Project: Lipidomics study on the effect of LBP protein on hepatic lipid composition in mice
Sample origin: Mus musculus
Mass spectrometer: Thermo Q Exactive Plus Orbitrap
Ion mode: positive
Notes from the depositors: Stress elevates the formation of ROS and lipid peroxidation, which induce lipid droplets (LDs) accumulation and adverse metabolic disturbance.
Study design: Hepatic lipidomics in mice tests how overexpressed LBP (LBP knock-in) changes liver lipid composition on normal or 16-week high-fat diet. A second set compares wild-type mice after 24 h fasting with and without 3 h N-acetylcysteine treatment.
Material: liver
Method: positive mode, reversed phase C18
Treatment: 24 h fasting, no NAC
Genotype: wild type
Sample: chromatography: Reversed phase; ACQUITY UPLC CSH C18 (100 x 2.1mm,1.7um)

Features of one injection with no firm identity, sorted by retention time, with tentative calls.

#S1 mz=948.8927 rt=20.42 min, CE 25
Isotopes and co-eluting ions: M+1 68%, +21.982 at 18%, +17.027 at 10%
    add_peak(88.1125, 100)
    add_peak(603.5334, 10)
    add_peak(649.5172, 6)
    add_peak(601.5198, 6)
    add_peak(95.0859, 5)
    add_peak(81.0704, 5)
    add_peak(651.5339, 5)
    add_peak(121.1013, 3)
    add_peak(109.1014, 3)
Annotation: Tentative composition C60H118NO6+. This scan alone may not settle the call.
Peak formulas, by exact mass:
  95.0859 C7H11+
  81.0704 C6H9+

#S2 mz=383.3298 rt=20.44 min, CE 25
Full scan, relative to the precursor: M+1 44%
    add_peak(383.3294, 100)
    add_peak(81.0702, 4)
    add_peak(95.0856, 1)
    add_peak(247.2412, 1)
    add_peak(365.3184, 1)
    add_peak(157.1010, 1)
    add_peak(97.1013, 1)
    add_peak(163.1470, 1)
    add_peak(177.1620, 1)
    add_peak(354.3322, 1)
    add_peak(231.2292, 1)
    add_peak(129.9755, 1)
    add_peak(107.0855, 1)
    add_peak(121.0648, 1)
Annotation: [M+H]+ of C27H42O; a weak lead is 3,5-cholestadien-7-one, CC(C)CCCC(C)C1CCC2C3C(=O)C=C4C=CCCC4(C)C3CCC12C or something close to it. This scan alone may not settle the call.
Peak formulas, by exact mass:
  383.3294 C27H43O+ precursor
  157.1010 C12H13+
  121.0648 C8H9O+
  107.0855 C8H11+
  97.1013 C7H13+
  95.0856 C7H11+
  81.0702 C6H9+

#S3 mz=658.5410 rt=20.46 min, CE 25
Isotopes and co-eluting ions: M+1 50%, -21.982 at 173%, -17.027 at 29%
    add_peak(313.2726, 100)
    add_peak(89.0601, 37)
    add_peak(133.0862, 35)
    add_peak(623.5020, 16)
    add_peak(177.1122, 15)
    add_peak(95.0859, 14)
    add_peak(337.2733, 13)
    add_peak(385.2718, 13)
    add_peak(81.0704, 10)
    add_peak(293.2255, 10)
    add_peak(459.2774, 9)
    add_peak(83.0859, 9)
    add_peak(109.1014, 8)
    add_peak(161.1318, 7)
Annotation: Ion formula C41H72NO5+; adduct and structure open. Likely class: Glycerolipids.
Peak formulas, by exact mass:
  623.5020 C41H67O4+ loss of H2O + NH3
  337.2733 C21H37O3+
  109.1014 C8H13+
  95.0859 C7H11+
  83.0859 C6H11+
  81.0704 C6H9+

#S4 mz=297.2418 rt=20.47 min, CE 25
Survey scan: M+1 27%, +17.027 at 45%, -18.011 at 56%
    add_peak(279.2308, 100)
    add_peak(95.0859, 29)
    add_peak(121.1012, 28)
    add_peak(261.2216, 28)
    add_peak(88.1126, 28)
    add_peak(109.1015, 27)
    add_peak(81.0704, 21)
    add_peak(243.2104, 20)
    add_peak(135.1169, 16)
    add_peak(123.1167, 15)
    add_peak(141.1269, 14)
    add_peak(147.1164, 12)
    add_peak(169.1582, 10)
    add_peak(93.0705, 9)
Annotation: Ion formula C18H33O3+; adduct and structure open.
Peak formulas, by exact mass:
  261.2216 C18H29O+ loss of 2 H2O
  243.2104 C18H27+ loss of 3 H2O
  169.1582 C11H21O+
  147.1164 C11H15+
  141.1269 C9H17O+
  135.1169 C10H15+
  123.1167 C9H15+
  121.1012 C9H13+
  109.1015 C8H13+
  95.0859 C7H11+
  93.0705 C7H9+
  81.0704 C6H9+

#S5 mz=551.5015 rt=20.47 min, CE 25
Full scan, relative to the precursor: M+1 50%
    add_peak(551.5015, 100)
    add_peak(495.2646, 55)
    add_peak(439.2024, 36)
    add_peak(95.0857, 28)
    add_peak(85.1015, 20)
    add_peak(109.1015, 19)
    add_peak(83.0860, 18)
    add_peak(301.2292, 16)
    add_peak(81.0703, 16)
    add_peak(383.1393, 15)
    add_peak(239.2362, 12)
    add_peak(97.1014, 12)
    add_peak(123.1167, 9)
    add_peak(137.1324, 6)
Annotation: Ion formula C35H67O4+; adduct and structure open. This scan alone may not settle the call.

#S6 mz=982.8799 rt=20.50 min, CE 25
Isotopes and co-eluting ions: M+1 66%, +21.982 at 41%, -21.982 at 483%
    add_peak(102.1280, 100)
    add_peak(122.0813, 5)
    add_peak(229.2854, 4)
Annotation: Tentative composition C63H116NO6+. This scan alone may not settle the call.

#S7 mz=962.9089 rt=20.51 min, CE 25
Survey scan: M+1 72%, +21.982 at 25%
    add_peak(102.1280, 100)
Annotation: Tentative composition C61H120NO6+.

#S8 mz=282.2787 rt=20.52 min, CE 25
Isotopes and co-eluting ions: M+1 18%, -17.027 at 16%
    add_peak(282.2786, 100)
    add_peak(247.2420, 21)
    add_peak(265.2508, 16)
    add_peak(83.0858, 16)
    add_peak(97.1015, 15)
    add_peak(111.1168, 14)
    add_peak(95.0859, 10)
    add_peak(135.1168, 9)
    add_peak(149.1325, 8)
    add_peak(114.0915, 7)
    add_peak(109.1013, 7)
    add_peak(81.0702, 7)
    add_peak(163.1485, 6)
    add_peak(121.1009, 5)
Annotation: A weak lead: FA 18:1 amide, C18H35NO, [M+H]+.
Peak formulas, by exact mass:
  282.2786 C18H36NO+ precursor
  247.2420 C18H31+ loss of H2O + NH3
  149.1325 C11H17+
  135.1168 C10H15+
  121.1009 C9H13+
  114.0915 C6H12NO+
  111.1168 C8H15+
  109.1013 C8H13+
  97.1015 C7H13+
  95.0859 C7H11+
  83.0858 C6H11+
  81.0702 C6H9+

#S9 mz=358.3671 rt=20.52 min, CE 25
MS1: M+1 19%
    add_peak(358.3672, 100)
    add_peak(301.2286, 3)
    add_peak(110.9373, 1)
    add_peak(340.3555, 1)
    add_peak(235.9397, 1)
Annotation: Tentative composition C22H48NO2+. This scan alone may not settle the call.

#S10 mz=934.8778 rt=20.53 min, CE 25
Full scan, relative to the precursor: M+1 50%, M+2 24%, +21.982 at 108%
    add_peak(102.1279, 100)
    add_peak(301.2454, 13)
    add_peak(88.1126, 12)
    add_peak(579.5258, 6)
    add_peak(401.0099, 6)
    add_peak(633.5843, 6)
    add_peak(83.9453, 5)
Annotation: Ion formula C59H116NO6+; adduct and structure open. This scan alone may not settle the call.
Peak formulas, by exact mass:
  633.5843 C41H77O4+

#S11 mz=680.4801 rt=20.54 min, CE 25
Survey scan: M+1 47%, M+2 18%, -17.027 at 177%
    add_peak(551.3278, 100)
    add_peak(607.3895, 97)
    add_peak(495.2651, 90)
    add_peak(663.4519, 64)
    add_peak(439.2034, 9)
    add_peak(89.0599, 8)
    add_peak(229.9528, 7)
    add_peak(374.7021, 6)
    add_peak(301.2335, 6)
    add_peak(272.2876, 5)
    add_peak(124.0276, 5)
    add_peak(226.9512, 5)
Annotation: Likely Tris(2,4-di-tert-butylphenyl)phosphate, CC(C)(C)c1ccc(OP(=O)(Oc2ccc(C(C)(C)C)cc2C(C)(C)C)Oc2ccc(C(C)(C)C)cc2C(C)(C)C)c(C(C)(C)C)c1 or a close isomer (C42H63O4P, [M+NH4]+).
Structure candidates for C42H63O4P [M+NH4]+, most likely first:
  Tris(2,4-di-tert-butylphenyl)phosphate, CC(C)(C)c1ccc(OP(=O)(Oc2ccc(C(C)(C)C)cc2C(C)(C)C)Oc2ccc(C(C)(C)C)cc2C(C)(C)C)c(C(C)(C)C)c1, p=0.36
  tris(3,5-ditert-butylphenyl) phosphate, CC(C)(C)c1cc(OP(=O)(Oc2cc(C(C)(C)C)cc(C(C)(C)C)c2)Oc2cc(C(C)(C)C)cc(C(C)(C)C)c2)cc(C(C)(C)C)c1, p=0.04
  none of these, p=0.60
Peak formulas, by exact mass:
  607.3895 C38H56O4P+ loss of C4H11N
  551.3278 C34H48O4P+
  495.2651 C30H40O4P+
  439.2034 C26H32O4P+

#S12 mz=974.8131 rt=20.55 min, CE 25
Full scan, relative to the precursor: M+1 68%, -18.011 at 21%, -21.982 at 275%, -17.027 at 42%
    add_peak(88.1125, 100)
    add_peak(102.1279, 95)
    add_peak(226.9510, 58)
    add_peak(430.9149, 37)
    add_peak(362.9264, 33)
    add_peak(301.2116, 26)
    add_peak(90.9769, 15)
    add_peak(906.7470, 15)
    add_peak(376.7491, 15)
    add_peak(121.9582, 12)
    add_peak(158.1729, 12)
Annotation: Probably not a sample metabolite as such: salt cluster ion, C14H12O26F3Na14+.

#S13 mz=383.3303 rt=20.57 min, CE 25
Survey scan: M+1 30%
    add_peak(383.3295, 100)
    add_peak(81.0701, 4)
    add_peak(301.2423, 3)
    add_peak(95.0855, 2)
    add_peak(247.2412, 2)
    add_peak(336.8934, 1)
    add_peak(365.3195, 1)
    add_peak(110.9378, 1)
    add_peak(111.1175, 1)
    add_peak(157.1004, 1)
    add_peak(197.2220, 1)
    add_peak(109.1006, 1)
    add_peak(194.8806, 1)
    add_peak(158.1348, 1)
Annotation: Ion formula C27H43O+; adduct and structure open.

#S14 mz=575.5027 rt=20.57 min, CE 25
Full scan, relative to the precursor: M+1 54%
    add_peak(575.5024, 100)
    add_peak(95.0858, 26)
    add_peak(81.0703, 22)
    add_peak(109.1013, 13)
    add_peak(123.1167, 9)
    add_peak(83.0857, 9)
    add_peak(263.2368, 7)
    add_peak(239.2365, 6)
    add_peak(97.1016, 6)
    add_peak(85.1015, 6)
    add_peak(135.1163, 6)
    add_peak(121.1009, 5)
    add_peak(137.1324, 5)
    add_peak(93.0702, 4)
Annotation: Tentative composition C37H67O4+.
Peak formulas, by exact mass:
  575.5024 C37H67O4+ precursor
  263.2368 C18H31O+
  239.2365 C16H31O+
  137.1324 C10H17+
  135.1163 C10H15+
  123.1167 C9H15+
  121.1009 C9H13+
  109.1013 C8H13+
  97.1016 C7H13+
  95.0858 C7H11+
  93.0702 C7H9+
  85.1015 C6H13+
  83.0857 C6H11+
  81.0703 C6H9+

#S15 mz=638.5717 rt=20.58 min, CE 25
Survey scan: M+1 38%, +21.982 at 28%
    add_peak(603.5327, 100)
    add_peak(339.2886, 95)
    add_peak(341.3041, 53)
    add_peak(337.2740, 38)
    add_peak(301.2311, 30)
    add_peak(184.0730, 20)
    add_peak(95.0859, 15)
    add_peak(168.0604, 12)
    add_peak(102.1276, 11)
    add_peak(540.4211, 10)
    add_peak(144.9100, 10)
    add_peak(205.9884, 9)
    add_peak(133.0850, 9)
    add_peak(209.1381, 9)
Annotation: Ion formula C39H76NO5+; adduct and structure open.

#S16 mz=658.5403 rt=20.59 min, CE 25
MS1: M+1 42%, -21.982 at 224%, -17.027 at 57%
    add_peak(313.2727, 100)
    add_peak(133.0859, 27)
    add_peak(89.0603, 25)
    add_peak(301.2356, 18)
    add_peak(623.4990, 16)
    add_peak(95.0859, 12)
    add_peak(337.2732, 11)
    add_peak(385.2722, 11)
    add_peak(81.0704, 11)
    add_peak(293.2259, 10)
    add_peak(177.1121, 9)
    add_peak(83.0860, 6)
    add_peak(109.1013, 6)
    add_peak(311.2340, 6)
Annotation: Ion formula C41H72NO5+; adduct and structure open.

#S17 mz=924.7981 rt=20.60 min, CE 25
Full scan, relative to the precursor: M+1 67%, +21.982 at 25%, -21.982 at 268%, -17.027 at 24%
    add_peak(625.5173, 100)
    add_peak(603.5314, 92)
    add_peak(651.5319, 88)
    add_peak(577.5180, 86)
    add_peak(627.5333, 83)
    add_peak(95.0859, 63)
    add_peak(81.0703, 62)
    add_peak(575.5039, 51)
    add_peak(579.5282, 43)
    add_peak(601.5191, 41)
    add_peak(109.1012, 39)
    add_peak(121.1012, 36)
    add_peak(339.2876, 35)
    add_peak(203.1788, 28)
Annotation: Ion formula C59H106NO6+; adduct and structure open.
Peak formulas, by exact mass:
  627.5333 C41H71O4+
  601.5191 C39H69O4+
  577.5180 C37H69O4+
  575.5039 C37H67O4+
  121.1012 C9H13+
  109.1012 C8H13+
  95.0859 C7H11+
  81.0703 C6H9+

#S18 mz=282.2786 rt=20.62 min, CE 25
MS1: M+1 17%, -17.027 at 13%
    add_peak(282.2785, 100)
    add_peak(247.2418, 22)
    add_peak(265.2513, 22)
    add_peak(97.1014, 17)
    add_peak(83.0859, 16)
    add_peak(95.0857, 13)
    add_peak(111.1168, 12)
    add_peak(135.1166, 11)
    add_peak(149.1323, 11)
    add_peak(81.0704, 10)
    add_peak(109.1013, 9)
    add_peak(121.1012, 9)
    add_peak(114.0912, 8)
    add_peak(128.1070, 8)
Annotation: Ion formula C18H36NO+; adduct and structure open.
Peak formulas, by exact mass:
  282.2785 C18H36NO+ precursor
  247.2418 C18H31+ loss of H2O + NH3
  149.1323 C11H17+
  135.1166 C10H15+
  128.1070 C7H14NO+
  121.1012 C9H13+
  114.0912 C6H12NO+
  111.1168 C8H15+
  109.1013 C8H13+
  97.1014 C7H13+
  95.0857 C7H11+
  83.0859 C6H11+
  81.0704 C6H9+

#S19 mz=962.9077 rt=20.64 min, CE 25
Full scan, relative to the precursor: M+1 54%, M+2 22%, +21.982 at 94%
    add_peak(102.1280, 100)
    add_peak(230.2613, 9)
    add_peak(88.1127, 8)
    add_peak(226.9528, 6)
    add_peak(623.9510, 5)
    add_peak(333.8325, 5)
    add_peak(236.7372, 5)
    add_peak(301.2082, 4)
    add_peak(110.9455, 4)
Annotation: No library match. No formula scored well. By mass alone: 102.1280 C6H16N+, 88.1127 C5H14N+.

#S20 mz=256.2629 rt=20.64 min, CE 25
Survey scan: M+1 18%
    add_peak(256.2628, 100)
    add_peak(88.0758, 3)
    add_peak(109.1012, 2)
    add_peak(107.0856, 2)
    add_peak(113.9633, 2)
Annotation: C16H34NO+; most likely C16H33NO as [M+H]+. No structure assigned.
Structure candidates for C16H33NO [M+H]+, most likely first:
  Palmitamide, CCCCCCCCCCCCCCCC(N)=O, p=0.27
  3-amino-2,4-dibutyl-2,4-diethylcyclobutan-1-ol, CCCCC1(CC)C(N)C(CC)(CCCC)C1O, p=0.05
  none of these, p=0.68
Peak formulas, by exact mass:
  256.2628 C16H34NO+ precursor
  109.1012 C8H13+
  107.0856 C8H11+
  88.0758 C4H10NO+

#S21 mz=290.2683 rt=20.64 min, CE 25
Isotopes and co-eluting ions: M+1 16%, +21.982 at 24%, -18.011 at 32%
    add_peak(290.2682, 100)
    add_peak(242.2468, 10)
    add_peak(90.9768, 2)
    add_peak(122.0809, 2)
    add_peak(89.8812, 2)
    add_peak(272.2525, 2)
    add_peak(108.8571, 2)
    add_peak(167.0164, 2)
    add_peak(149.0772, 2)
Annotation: Ion formula C16H36NO3+; adduct and structure open. This scan alone may not settle the call.

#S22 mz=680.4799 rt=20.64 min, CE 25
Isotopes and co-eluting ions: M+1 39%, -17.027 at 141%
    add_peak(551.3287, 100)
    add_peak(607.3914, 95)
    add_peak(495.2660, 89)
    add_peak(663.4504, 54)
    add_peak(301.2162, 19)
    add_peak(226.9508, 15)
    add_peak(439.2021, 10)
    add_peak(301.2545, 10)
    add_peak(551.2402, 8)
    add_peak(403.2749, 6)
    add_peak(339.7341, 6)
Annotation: Likely Tris(2,4-di-tert-butylphenyl)phosphate, CC(C)(C)c1ccc(OP(=O)(Oc2ccc(C(C)(C)C)cc2C(C)(C)C)Oc2ccc(C(C)(C)C)cc2C(C)(C)C)c(C(C)(C)C)c1 or a close isomer (C42H63O4P, [M+NH4]+).
Structure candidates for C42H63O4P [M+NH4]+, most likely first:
  Tris(2,4-di-tert-butylphenyl)phosphate, CC(C)(C)c1ccc(OP(=O)(Oc2ccc(C(C)(C)C)cc2C(C)(C)C)Oc2ccc(C(C)(C)C)cc2C(C)(C)C)c(C(C)(C)C)c1, p=0.36
  tris(3,5-ditert-butylphenyl) phosphate, CC(C)(C)c1cc(OP(=O)(Oc2cc(C(C)(C)C)cc(C(C)(C)C)c2)Oc2cc(C(C)(C)C)cc(C(C)(C)C)c2)cc(C(C)(C)C)c1, p=0.04
  none of these, p=0.60
Peak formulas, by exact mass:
  607.3914 C38H56O4P+ loss of C4H11N
  551.3287 C34H48O4P+
  495.2660 C30H40O4P+
  301.2545 C21H33O+

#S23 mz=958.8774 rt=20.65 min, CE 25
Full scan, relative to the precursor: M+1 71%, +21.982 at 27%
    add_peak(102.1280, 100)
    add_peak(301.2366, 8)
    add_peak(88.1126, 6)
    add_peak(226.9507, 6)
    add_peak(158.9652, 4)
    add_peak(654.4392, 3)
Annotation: Tentative composition C61H116NO6+.
Peak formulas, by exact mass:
  301.2366 C17H33O4+

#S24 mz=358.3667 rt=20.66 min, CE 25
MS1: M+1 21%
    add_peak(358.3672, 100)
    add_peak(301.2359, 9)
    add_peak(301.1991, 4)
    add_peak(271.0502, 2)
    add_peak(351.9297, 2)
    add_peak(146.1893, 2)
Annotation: Tentative composition C22H48NO2+.

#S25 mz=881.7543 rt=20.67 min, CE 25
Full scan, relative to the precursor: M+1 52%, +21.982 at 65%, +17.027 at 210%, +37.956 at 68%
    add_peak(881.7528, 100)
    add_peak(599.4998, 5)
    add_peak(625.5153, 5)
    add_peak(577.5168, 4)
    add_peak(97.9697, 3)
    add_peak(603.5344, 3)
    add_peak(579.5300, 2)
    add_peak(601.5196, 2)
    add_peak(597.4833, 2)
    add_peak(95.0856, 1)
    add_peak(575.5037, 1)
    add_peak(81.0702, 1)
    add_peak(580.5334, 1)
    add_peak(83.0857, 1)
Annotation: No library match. No formula scored well. By mass alone: 95.0856 C7H11+, 83.0857 C6H11+, 81.0702 C6H9+.

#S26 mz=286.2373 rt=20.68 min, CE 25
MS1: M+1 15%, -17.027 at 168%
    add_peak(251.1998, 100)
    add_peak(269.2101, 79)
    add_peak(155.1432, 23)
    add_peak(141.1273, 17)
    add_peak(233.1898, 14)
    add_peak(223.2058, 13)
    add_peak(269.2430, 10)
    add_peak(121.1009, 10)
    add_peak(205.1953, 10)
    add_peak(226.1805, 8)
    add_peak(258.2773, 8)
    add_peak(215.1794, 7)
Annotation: C16H32NO3+; most likely C16H28O3 as [M+NH4]+. No structure assigned.

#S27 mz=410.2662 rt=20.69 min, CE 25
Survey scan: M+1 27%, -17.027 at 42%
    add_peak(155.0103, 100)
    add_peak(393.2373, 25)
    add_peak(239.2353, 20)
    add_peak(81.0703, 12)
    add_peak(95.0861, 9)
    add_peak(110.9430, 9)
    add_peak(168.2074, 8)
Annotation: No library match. Formula candidates: C19H41NO6P+ 0.68. Under C19H41NO6P+: fragments: 155.0103 C3H8O5P+, 95.0861 C7H11+, 81.0703 C6H9+.

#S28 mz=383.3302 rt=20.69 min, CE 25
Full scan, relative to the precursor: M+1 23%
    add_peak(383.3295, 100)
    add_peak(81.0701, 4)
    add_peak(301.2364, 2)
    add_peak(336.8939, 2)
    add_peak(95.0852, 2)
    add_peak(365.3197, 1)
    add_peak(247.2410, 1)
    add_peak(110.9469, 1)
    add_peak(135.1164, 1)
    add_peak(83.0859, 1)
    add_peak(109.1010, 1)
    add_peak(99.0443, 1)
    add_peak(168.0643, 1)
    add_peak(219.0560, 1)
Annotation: Tentative composition C27H43O+.

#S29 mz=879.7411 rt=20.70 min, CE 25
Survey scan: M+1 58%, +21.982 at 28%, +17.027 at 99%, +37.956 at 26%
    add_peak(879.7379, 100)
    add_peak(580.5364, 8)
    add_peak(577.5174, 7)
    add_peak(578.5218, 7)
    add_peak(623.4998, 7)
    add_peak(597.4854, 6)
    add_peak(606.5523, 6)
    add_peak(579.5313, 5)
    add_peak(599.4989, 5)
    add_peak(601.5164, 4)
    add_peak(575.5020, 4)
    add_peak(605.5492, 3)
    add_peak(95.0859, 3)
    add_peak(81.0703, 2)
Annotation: Ion formula C55H100NaO6+; adduct and structure open. Likely class: Glycerolipids. This scan alone may not settle the call.
Peak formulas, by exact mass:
  879.7379 C55H100NaO6+ precursor
  623.4998 C39H68NaO4+
  601.5164 C37H70NaO4+
  597.4854 C37H66NaO4+
  579.5313 C35H72NaO4+
  577.5174 C35H70NaO4+
  95.0859 C7H11+
  81.0703 C6H9+
